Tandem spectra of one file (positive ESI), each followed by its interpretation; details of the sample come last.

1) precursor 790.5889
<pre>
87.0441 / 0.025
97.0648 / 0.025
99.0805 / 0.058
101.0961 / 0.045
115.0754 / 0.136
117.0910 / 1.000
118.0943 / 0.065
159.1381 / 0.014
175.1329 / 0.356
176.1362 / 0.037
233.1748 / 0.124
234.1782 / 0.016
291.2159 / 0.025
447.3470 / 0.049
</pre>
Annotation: Likely CC(O)COC(C)COC(C)COC(C)COC(C)COC(C)COC(C)COC(C)COC(C)COC(C)COC(C)COC(C)COC(C)CO (C39H80O14, [M+NH4]+). Likely class: Organooxygen compounds. (p = 0.76). RT 5.1 min.
Chance of each structure for C39H80O14 [M+NH4]+: CC(O)COC(C)COC(C)COC(C)COC(C)COC(C)COC(C)COC(C)COC(C)COC(C)COC(C)COC(C)COC(C)CO: 0.76; not listed: 0.24
Fragment ions: 99.0805 C6H11O+; 101.0961 C6H13O+; 115.0754 C6H11O2+; 117.0910 C6H13O2+; 175.1329 C9H19O3+; 233.1748 C12H25O4+

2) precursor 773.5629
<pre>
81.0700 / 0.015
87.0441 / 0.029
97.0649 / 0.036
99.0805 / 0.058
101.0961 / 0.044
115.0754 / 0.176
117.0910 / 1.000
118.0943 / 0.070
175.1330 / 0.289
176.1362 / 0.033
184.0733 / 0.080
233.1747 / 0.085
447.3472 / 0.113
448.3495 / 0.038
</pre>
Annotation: [M+H]+ of C39H80O14; best candidate, uncertain: CC(O)COC(C)COC(C)COC(C)COC(C)COC(C)COC(C)COC(C)COC(C)COC(C)COC(C)COC(C)COC(C)CO. Likely class: Organooxygen compounds. (p = 0.65). RT 5.1 min.
Chance of each structure for C39H80O14 [M+H]+: CC(O)COC(C)COC(C)COC(C)COC(C)COC(C)COC(C)COC(C)COC(C)COC(C)COC(C)COC(C)COC(C)CO: 0.65; not listed: 0.35
Fragment ions: 99.0805 C6H11O+; 101.0961 C6H13O+; 115.0754 C6H11O2+; 117.0910 C6H13O2+; 175.1330 C9H19O3+; 233.1747 C12H25O4+

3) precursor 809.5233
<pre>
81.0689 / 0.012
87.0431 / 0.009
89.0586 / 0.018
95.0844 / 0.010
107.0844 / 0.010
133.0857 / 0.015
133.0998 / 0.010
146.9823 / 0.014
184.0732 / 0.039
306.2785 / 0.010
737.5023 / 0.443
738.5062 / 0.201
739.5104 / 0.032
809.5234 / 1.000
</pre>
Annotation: Ion C39H78NaO15+, likely [M+Na]+ of C39H78O15; structure open. Another ion of the same compound would help confirm this. (p = 0.72). RT 5.1 min.
Fragment ions: 89.0586 C4H9O2+; 809.5234 C39H78NaO15+ (precursor)

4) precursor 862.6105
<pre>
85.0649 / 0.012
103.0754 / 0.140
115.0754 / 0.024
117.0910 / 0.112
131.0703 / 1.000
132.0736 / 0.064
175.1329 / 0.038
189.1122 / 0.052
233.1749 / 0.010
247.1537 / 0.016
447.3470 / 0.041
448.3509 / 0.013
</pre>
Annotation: Tentative composition C42H88NO16+. (p = 0.57). RT 5.2 min.
Chance of each structure for C42H84O16 [M+NH4]+: CC(O)COC(C)COC(C)COC(C)COC(C)COC(C)COC(C)COC(C)COC(C)COC(C)COC(C)COC(C)COC(C)COC(C)C(=O)O (in silico): 0.08; CC(O)COC(C)COC(C)COC(C)COC(C)COC(C)COC(C)COC(C)COC(C)COC(C)COC(C)COC(C)COC(C)COCCC(=O)O: 0.05; not listed: 0.87
Fragment ions: 103.0754 C5H11O2+; 117.0910 C6H13O2+; 131.0703 C6H11O3+; 189.1122 C9H17O4+; 447.3470 C28H47O4+

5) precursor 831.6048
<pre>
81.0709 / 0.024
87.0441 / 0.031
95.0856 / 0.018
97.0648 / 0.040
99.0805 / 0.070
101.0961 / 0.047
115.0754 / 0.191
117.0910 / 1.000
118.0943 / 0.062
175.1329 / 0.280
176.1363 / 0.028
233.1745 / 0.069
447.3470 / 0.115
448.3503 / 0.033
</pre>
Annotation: Likely CC(O)COC(C)COC(C)COC(C)COC(C)COC(C)COC(C)COC(C)COC(C)COC(C)COC(C)COC(C)COC(C)COC(C)CO (C42H86O15, [M+H]+). Likely class: Organooxygen compounds. (p = 0.73). RT 5.2 min.
Chance of each structure for C42H86O15 [M+H]+: CC(O)COC(C)COC(C)COC(C)COC(C)COC(C)COC(C)COC(C)COC(C)COC(C)COC(C)COC(C)COC(C)COC(C)CO: 0.73; OCCCOCCCOCCCOCCCOCCCOCCCOCCCOCCCOCCCOCCCOCCCOCCCOCCCOCCCO: 0.03; not listed: 0.24
Fragment ions: 97.0648 C6H9O+; 99.0805 C6H11O+; 101.0961 C6H13O+; 115.0754 C6H11O2+; 117.0910 C6H13O2+; 175.1329 C9H19O3+; 233.1745 C12H25O4+; 447.3470 C28H47O4+

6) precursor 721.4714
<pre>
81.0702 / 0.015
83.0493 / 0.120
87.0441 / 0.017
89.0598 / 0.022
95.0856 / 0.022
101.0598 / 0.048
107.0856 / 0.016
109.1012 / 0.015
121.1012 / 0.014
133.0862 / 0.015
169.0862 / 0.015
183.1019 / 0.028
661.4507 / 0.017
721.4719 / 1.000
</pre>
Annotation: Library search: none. Formula: undetermined. Neutral losses: C2H4O2 to 661.4507. Low-mass fragments fit 121.1012 C9H13+, 109.1012 C8H13+, 107.0856 C8H11+, 95.0856 C7H11+, 89.0598 C4H9O2+, 87.0441 C4H7O2+, 81.0702 C6H9+. Often a marker: 89.0598 (polyethylene glycol unit); isomers are possible. RT 5.2 min.

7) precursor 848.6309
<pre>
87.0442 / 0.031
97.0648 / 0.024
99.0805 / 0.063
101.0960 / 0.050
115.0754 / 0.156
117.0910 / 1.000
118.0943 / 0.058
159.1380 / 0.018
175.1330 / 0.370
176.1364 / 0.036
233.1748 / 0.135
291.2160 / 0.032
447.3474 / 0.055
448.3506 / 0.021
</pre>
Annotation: Likely CC(O)COC(C)COC(C)COC(C)COC(C)COC(C)COC(C)COC(C)COC(C)COC(C)COC(C)COC(C)COC(C)COC(C)CO (C42H86O15, [M+NH4]+). Likely class: Organooxygen compounds. (p = 0.78). RT 5.2 min.
Chance of each structure for C42H86O15 [M+NH4]+: CC(O)COC(C)COC(C)COC(C)COC(C)COC(C)COC(C)COC(C)COC(C)COC(C)COC(C)COC(C)COC(C)COC(C)CO: 0.78; not listed: 0.22
Fragment ions: 99.0805 C6H11O+; 101.0960 C6H13O+; 115.0754 C6H11O2+; 117.0910 C6H13O2+; 175.1330 C9H19O3+; 233.1748 C12H25O4+; 447.3474 C28H47O4+

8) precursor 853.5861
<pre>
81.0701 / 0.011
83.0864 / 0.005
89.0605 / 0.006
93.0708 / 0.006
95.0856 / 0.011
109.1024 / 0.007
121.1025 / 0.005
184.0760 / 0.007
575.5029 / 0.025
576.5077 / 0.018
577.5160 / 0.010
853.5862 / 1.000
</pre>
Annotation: Composition C42H86NaO15+; not identified further. Another ion of the same compound would help confirm this. (p = 0.92). RT 5.2 min.
Fragment ions: 81.0701 C6H9+; 83.0864 C6H11+; 89.0605 C4H9O2+; 93.0708 C7H9+; 95.0856 C7H11+; 109.1024 C8H13+; 121.1025 C9H13+; 577.5160 C35H70NaO4+; 853.5862 C42H86NaO15+ (precursor)

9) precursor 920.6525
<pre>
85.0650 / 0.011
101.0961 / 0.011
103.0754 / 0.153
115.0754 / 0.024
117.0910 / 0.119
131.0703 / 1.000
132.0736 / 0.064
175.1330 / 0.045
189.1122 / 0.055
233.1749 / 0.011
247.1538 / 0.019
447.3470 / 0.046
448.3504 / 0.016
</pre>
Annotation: Tentative composition C45H94NO17+. (p = 0.66). RT 5.3 min.
Chance of each structure for C45H90O17 [M+NH4]+: CC(O)COC(C)COC(C)COC(C)COC(C)COC(C)COC(C)COC(C)COC(C)COC(C)COC(C)COC(C)COC(C)COC(C)COC(C)C(=O)O (in silico): 0.12; CC(O)COC(C)COC(C)COC(C)COC(C)COC(C)COC(C)COC(C)COC(C)COC(C)COC(C)COC(C)COC(C)COC(C)COCCC(=O)O: 0.05; not listed: 0.83
Fragment ions: 103.0754 C5H11O2+; 117.0910 C6H13O2+; 131.0703 C6H11O3+; 175.1330 C9H19O3+; 189.1122 C9H17O4+; 447.3470 C28H47O4+

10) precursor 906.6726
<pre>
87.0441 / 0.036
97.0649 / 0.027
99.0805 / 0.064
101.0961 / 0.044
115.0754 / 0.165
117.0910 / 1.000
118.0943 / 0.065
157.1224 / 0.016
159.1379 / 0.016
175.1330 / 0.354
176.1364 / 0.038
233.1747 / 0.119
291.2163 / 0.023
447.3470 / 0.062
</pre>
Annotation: Likely CC(O)COC(C)COC(C)COC(C)COC(C)COC(C)COC(C)COC(C)COC(C)COC(C)COC(C)COC(C)COC(C)COC(C)COC(C)CO (C45H92O16, [M+NH4]+). Likely class: Organooxygen compounds. (p = 0.77). RT 5.3 min.
Chance of each structure for C45H92O16 [M+NH4]+: CC(O)COC(C)COC(C)COC(C)COC(C)COC(C)COC(C)COC(C)COC(C)COC(C)COC(C)COC(C)COC(C)COC(C)COC(C)CO: 0.77; not listed: 0.23
Fragment ions: 99.0805 C6H11O+; 101.0961 C6H13O+; 115.0754 C6H11O2+; 117.0910 C6H13O2+; 175.1330 C9H19O3+; 233.1747 C12H25O4+; 447.3470 C28H47O4+

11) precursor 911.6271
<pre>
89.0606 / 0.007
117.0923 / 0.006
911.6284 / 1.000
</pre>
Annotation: Likely CC(O)COC(C)COC(C)COC(C)COC(C)COC(C)COC(C)COC(C)COC(C)COC(C)COC(C)COC(C)COC(C)COC(C)COC(C)CO (C45H92O16, [M+Na]+). Likely class: Organooxygen compounds. Another ion of the same compound would help confirm this. (p = 0.72). RT 5.3 min.
Fragment ions: 89.0606 C4H9O2+ from *COC(C)CO; 117.0923 C6H13O2+; 911.6284 C45H92NaO16+ (precursor)

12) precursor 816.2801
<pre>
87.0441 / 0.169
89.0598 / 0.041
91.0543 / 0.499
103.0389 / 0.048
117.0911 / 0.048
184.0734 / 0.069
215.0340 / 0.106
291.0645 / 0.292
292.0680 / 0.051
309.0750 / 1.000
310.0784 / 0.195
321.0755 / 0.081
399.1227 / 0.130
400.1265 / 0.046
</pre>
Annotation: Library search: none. Formula: undetermined. Low-mass fragments fit 91.0543 C7H7+, 87.0441 C4H7O2+. Often a marker: 91.0543 (benzyl or tropylium); isomers are possible. RT 5.3 min.

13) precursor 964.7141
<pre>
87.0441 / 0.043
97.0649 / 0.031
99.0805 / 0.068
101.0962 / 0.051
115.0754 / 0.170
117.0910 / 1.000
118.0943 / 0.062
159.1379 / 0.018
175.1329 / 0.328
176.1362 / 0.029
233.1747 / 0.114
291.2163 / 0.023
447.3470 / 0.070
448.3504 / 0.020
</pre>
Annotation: Likely CC(O)COC(C)COC(C)COC(C)COC(C)COC(C)COC(C)COC(C)COC(C)COC(C)COC(C)COC(C)COC(C)COC(C)COC(C)COC(C)CO (C48H98O17, [M+NH4]+). Likely class: Organooxygen compounds. (p = 0.75). RT 5.4 min.
Chance of each structure for C48H98O17 [M+NH4]+: CC(O)COC(C)COC(C)COC(C)COC(C)COC(C)COC(C)COC(C)COC(C)COC(C)COC(C)COC(C)COC(C)COC(C)COC(C)COC(C)CO: 0.75; not listed: 0.25
Fragment ions: 87.0441 C4H7O2+; 99.0805 C6H11O+; 101.0962 C6H13O+; 115.0754 C6H11O2+; 117.0910 C6H13O2+; 175.1329 C9H19O3+; 233.1747 C12H25O4+; 447.3470 C28H47O4+

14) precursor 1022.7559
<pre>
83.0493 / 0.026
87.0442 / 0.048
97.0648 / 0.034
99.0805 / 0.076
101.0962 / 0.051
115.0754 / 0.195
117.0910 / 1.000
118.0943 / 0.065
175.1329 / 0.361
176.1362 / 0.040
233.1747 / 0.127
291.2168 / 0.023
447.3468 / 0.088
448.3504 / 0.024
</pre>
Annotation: [M+NH4]+ of C51H104O18; best candidate, uncertain: CC(O)COC(C)COC(C)COC(C)COC(C)COC(C)COC(C)COC(C)COC(C)COC(C)COC(C)COC(C)COC(C)COC(C)COC(C)COC(C)COC(C)CO. (p = 0.60). RT 5.5 min.
Chance of each structure for C51H104O18 [M+NH4]+: CC(O)COC(C)COC(C)COC(C)COC(C)COC(C)COC(C)COC(C)COC(C)COC(C)COC(C)COC(C)COC(C)COC(C)COC(C)COC(C)COC(C)CO: 0.60; not listed: 0.40
Fragment ions: 87.0442 C4H7O2+; 99.0805 C6H11O+; 101.0962 C6H13O+; 115.0754 C6H11O2+; 117.0910 C6H13O2+; 175.1329 C9H19O3+; 233.1747 C12H25O4+; 447.3468 C28H47O4+

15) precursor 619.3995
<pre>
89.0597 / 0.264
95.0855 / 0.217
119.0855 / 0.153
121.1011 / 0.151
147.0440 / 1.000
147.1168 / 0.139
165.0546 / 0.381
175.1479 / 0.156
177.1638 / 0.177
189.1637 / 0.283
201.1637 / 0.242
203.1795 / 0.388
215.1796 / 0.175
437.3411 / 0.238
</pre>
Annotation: Tentatively 3-O-cis-Coumaroylmaslinic acid, CC1(C)CCC2(C(=O)O)CCC3(C)C(=CCC4C5(C)CC(O)C(OC(=O)C=Cc6ccc(O)cc6)C(C)(C)C5CCC43C)C2C1 or a related isomer (C39H54O6, [M+H]+). Likely class: Prenol lipids. (p = 0.52). RT 5.5 min.
Chance of each structure for C39H54O6 [M+H]+: 3-O-cis-Coumaroylmaslinic acid, CC1(C)CCC2(C(=O)O)CCC3(C)C(=CCC4C5(C)CC(O)C(OC(=O)C=Cc6ccc(O)cc6)C(C)(C)C5CCC43C)C2C1: 0.17; CC1CCC2(C(=O)O)CCC3(C)C(=CCC4C5(C)CC(O)C(OC(=O)C=Cc6ccc(O)cc6)C(C)(C)C5CCC43C)C2C1C: 0.09; not listed: 0.74
Fragment ions: 95.0855 C7H11+; 119.0855 C9H11+; 121.1011 C9H13+; 147.0440 C9H7O2+; 147.1168 C11H15+; 165.0546 C9H9O3+; 175.1479 C13H19+; 177.1638 C13H21+; 189.1637 C14H21+; 201.1637 C15H21+; 203.1795 C15H23+; 215.1796 C16H23+; 437.3411 C30H45O2+

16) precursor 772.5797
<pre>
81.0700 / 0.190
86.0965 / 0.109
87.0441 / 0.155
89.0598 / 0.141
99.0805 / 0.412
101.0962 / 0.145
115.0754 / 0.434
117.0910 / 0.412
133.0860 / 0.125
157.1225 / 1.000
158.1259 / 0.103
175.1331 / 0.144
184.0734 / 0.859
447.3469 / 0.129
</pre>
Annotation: Tentative composition C43H83NO8P+. RT 5.5 min.
Fragment ions: 81.0700 C6H9+; 86.0965 C5H12N+; 87.0441 C4H7O2+; 99.0805 C6H11O+; 101.0962 C6H13O+; 115.0754 C6H11O2+; 117.0910 C6H13O2+; 157.1225 C9H17O2+; 175.1331 C9H19O3+; 184.0734 C5H15NO4P+; 447.3469 C28H47O4+

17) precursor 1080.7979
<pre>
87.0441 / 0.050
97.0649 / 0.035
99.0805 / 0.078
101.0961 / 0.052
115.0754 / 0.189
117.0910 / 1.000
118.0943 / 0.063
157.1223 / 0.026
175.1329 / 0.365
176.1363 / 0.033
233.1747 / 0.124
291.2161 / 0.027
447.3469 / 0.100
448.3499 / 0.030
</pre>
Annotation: [M+NH4]+ of C54H110O19; best candidate, uncertain: CC(O)COC(C)COC(C)COC(C)COC(C)COC(C)COC(C)COC(C)COC(C)COC(C)COC(C)COC(C)COC(C)COC(C)COC(C)COC(C)COC(C)COC(C)CO. (p = 0.63). RT 5.5 min.
Chance of each structure for C54H110O19 [M+NH4]+: CC(O)COC(C)COC(C)COC(C)COC(C)COC(C)COC(C)COC(C)COC(C)COC(C)COC(C)COC(C)COC(C)COC(C)COC(C)COC(C)COC(C)COC(C)CO: 0.63; not listed: 0.37
Fragment ions: 87.0441 C4H7O2+; 99.0805 C6H11O+; 101.0961 C6H13O+; 115.0754 C6H11O2+; 117.0910 C6H13O2+; 175.1329 C9H19O3+; 233.1747 C12H25O4+; 447.3469 C28H47O4+

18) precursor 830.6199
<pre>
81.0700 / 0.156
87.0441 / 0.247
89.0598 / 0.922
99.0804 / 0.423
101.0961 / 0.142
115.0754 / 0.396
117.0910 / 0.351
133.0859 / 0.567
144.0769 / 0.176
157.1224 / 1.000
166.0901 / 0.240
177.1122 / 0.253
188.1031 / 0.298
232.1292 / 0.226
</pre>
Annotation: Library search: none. Formula: undetermined. Low-mass fragments fit 89.0598 C4H9O2+, 87.0441 C4H7O2+, 81.0700 C6H9+. Often a marker: 89.0598 (polyethylene glycol unit); isomers are possible. RT 5.6 min.

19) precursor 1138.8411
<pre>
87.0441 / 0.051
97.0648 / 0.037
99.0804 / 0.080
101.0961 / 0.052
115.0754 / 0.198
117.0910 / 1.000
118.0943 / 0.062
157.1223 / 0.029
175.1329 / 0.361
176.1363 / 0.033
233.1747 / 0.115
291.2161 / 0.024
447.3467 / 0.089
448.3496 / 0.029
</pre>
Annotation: [M+NH4]+ of C57H116O20; best candidate, uncertain: CC(O)COC(C)COC(C)COC(C)COC(C)COC(C)COC(C)COC(C)COC(C)COC(C)COC(C)COC(C)COC(C)COC(C)COC(C)COC(C)COC(C)COC(C)COC(C)CO. (p = 0.62). RT 5.6 min.
Chance of each structure for C57H116O20 [M+NH4]+: CC(O)COC(C)COC(C)COC(C)COC(C)COC(C)COC(C)COC(C)COC(C)COC(C)COC(C)COC(C)COC(C)COC(C)COC(C)COC(C)COC(C)COC(C)COC(C)CO: 0.62; not listed: 0.38
Fragment ions: 87.0441 C4H7O2+; 99.0804 C6H11O+; 101.0961 C6H13O+; 115.0754 C6H11O2+; 117.0910 C6H13O2+; 175.1329 C9H19O3+; 233.1747 C12H25O4+; 447.3467 C28H47O4+

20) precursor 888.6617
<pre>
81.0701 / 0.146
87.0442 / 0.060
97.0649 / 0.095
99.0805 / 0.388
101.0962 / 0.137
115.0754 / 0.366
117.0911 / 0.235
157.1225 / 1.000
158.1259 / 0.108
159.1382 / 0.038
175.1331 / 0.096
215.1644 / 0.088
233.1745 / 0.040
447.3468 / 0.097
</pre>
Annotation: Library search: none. Formula: undetermined. Low-mass fragments fit 87.0442 C4H7O2+, 81.0701 C6H9+. RT 5.6 min.

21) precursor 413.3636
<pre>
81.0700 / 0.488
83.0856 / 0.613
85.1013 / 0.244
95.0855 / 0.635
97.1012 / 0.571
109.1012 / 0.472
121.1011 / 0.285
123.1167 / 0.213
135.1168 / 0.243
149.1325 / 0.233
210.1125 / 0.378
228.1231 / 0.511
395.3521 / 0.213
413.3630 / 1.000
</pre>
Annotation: Probably MG 22:1, C25H48O4, as [M+H]+. This scan alone may not settle the call. (p = 0.73). RT 5.7 min.
Fragment ions: 81.0700 C6H9+; 83.0856 C6H11+; 85.1013 C6H13+; 95.0855 C7H11+; 97.1012 C7H13+; 109.1012 C8H13+; 121.1011 C9H13+; 123.1167 C9H15+; 135.1168 C10H15+; 149.1325 C11H17+; 395.3521 C25H47O3+; 413.3630 C25H49O4+ (precursor)

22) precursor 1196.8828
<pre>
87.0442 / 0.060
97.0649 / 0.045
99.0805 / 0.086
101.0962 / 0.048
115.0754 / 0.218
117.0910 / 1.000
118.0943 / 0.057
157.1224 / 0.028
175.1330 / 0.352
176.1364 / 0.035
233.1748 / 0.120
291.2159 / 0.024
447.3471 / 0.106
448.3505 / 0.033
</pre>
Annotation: [M+NH4]+ of C60H122O21; best candidate, uncertain: CC(O)COC(C)COC(C)COC(C)COC(C)COC(C)COC(C)COC(C)COC(C)COC(C)COC(C)COC(C)COC(C)COC(C)COC(C)COC(C)COC(C)COC(C)COC(C)COC(C)CO. (p = 0.66). RT 5.7 min.
Chance of each structure for C60H122O21 [M+NH4]+: CC(O)COC(C)COC(C)COC(C)COC(C)COC(C)COC(C)COC(C)COC(C)COC(C)COC(C)COC(C)COC(C)COC(C)COC(C)COC(C)COC(C)COC(C)COC(C)COC(C)CO: 0.66; not listed: 0.34
Fragment ions: 87.0442 C4H7O2+; 97.0649 C6H9O+; 99.0805 C6H11O+; 101.0962 C6H13O+; 115.0754 C6H11O2+; 117.0910 C6H13O2+; 175.1330 C9H19O3+; 233.1748 C12H25O4+; 447.3471 C28H47O4+

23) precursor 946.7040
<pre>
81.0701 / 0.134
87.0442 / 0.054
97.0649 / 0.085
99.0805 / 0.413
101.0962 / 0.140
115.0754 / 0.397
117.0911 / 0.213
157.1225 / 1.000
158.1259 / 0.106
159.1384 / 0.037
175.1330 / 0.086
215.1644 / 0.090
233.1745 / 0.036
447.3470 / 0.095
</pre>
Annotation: Tentative composition C48H100NO16+. (p = 0.57). RT 5.7 min.
Chance of each structure for C48H96O16 [M+NH4]+: C=CCOCC(C)OCC(C)OCC(C)OCC(C)OCC(C)OCC(C)OCC(C)OCC(C)OCC(C)OCC(C)OCC(C)OCC(C)OCC(C)OCC(C)OCC(C)O (in silico): 0.10; C=CCOC(C)COC(C)COC(C)COC(C)COC(C)COC(C)COC(C)COC(C)COC(C)COC(C)COC(C)COC(C)COC(C)COC(C)COC(C)CO (in silico): 0.04; not listed: 0.86
Fragment ions: 81.0701 C6H9+; 87.0442 C4H7O2+; 97.0649 C6H9O+; 99.0805 C6H11O+; 101.0962 C6H13O+; 115.0754 C6H11O2+; 117.0911 C6H13O2+; 157.1225 C9H17O2+; 175.1330 C9H19O3+; 215.1644 C12H23O3+; 447.3470 C28H47O4+

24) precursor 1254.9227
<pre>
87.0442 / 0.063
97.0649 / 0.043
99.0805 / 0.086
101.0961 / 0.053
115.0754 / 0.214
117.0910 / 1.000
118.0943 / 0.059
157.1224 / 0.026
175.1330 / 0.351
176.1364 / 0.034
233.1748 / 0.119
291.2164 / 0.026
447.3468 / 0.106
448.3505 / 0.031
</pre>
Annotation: Likely CC(O)COC(C)COC(C)COC(C)COC(C)COC(C)COC(C)COC(C)COC(C)COC(C)COC(C)COC(C)COC(C)COC(C)COC(C)COC(C)COC(C)COC(C)COC(C)COC(C)COC(C)CO (C63H128O22, [M+NH4]+). (p = 0.76). RT 5.8 min.
Chance of each structure for C63H128O22 [M+NH4]+: CC(O)COC(C)COC(C)COC(C)COC(C)COC(C)COC(C)COC(C)COC(C)COC(C)COC(C)COC(C)COC(C)COC(C)COC(C)COC(C)COC(C)COC(C)COC(C)COC(C)COC(C)CO: 0.76; not listed: 0.24
Fragment ions: 87.0442 C4H7O2+; 97.0649 C6H9O+; 99.0805 C6H11O+; 101.0961 C6H13O+; 115.0754 C6H11O2+; 117.0910 C6H13O2+; 175.1330 C9H19O3+; 233.1748 C12H25O4+; 447.3468 C28H47O4+

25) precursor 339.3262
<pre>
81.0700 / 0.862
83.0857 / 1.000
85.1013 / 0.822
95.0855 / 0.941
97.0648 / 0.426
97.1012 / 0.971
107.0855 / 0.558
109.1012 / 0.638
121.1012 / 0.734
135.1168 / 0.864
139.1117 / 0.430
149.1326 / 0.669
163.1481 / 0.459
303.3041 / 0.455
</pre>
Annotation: A weak lead: FA 18:1 ester of butanol, C22H42O2, [M+H]+. (p = 0.65). RT 5.8 min.
Fragment ions: 81.0700 C6H9+; 83.0857 C6H11+; 85.1013 C6H13+; 95.0855 C7H11+; 97.0648 C6H9O+; 97.1012 C7H13+; 107.0855 C8H11+; 109.1012 C8H13+; 121.1012 C9H13+; 135.1168 C10H15+; 139.1117 C9H15O+; 149.1326 C11H17+; 163.1481 C12H19+; 303.3041 C22H39+

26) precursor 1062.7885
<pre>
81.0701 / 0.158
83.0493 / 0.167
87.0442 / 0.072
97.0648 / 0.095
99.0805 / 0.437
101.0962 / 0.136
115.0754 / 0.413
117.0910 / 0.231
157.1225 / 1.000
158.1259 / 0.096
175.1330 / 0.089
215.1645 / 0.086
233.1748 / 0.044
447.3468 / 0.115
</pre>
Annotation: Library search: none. Formula: undetermined. Low-mass fragments fit 87.0442 C4H7O2+, 81.0701 C6H9+. RT 5.9 min.

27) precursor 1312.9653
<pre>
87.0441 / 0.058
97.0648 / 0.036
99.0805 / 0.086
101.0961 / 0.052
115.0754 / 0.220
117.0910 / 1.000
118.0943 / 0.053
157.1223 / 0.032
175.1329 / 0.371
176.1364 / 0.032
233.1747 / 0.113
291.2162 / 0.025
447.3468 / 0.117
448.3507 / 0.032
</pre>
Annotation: [M+NH4]+ of C66H134O23; best candidate, uncertain: CC(O)COC(C)COC(C)COC(C)COC(C)COC(C)COC(C)COC(C)COC(C)COC(C)COC(C)COC(C)COC(C)COC(C)COC(C)COC(C)COC(C)COC(C)COC(C)COC(C)COC(C)COC(C)CO. (p = 0.63). RT 5.9 min.
Chance of each structure for C66H134O23 [M+NH4]+: CC(O)COC(C)COC(C)COC(C)COC(C)COC(C)COC(C)COC(C)COC(C)COC(C)COC(C)COC(C)COC(C)COC(C)COC(C)COC(C)COC(C)COC(C)COC(C)COC(C)COC(C)COC(C)CO: 0.63; not listed: 0.37
Fragment ions: 87.0441 C4H7O2+; 99.0805 C6H11O+; 101.0961 C6H13O+; 115.0754 C6H11O2+; 117.0910 C6H13O2+; 175.1329 C9H19O3+; 233.1747 C12H25O4+; 447.3468 C28H47O4+

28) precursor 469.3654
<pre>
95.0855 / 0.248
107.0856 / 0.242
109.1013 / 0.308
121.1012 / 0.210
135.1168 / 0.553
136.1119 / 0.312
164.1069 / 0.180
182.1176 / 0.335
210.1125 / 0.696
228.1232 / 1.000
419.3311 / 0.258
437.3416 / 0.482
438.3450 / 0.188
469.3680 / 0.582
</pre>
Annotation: Tentative composition C31H49O3+. This scan alone may not settle the call. (p = 0.87). RT 6.0 min.
Fragment ions: 95.0855 C7H11+; 107.0856 C8H11+; 109.1013 C8H13+; 121.1012 C9H13+; 135.1168 C10H15+; 419.3311 C30H43O+; 437.3416 C30H45O2+; 469.3680 C31H49O3+ (precursor)

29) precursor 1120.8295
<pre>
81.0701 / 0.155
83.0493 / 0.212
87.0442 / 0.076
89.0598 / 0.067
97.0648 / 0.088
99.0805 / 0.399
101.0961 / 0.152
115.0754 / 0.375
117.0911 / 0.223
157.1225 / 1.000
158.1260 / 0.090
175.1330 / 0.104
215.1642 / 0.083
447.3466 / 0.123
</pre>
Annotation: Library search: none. Formula: undetermined. Low-mass fragments fit 89.0598 C4H9O2+, 87.0442 C4H7O2+, 81.0701 C6H9+. RT 6.0 min.

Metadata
Source: Zea mays
Instrument: Q-Exactive
Preparation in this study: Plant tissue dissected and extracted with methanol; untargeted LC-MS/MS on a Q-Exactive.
Sample metadata: material: corn plant tissue; treatment: untreated control; extract: methanol
Title: Corn-Bacillus Interaction V
Repository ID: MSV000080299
